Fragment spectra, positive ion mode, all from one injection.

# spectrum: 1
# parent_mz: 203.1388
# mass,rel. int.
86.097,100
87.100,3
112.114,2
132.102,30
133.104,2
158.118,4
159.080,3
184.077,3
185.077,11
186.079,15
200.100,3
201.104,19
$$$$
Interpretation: Likely formula C9H18N2O3 ([M+H]+, ion C9H19N2O3+). Likely class: Carboxylic acids and derivatives. This scan alone may not settle the call. (p = 0.93). Elutes at 0.5 min.
Candidates for C9H18N2O3 [M+H]+, with the chance of each: Ala-Ile, CCC(C)C(NC(=O)C(C)N)C(=O)O 22%; Ala-Leu, CC(C)CC(NC(=O)C(C)N)C(=O)O 4%; none of these 74%
Annotated peaks: 132.102: C6H14NO2+ loss of C3H5NO; 86.097: C5H12N+

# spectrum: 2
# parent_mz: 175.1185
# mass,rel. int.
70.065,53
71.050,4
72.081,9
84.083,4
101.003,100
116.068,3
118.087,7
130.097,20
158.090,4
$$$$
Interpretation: Ion formula C6H15N4O2+; adduct and structure open. Much of the strong signal is not assigned to this ion. Elutes at 0.3 min.

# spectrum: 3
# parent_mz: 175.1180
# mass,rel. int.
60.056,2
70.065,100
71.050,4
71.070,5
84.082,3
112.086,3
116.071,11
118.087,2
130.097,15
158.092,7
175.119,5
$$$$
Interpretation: [M+H]+ of C6H14N4O2, probably Arginine, NC(N)=NCCCC(N)C(=O)O. Likely class: Carboxylic acids and derivatives. (p = 0.85). Elutes at 0.2 min.
Candidates for C6H14N4O2 [M+H]+, with the chance of each: Arginine, NC(N)=NCCCC(N)C(=O)O 85%; none of these 15%
Annotated peaks: 175.119: C6H15N4O2+ precursor; 158.092: C6H12N3O2+ loss of NH3; 130.097: C5H12N3O+ loss of CH3NO; 116.071: C5H10NO2+ from *CCCC(N)C(=O)O; 70.065: C4H8N+

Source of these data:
Instrument: impact HD
Medium: diluted BHI
Treatment: reference chemical compound mix
Run type: medium control
Setting: anaerobic
Time: 48 h
Material: culture medium
Extract: methanol-water (1:1)
Study: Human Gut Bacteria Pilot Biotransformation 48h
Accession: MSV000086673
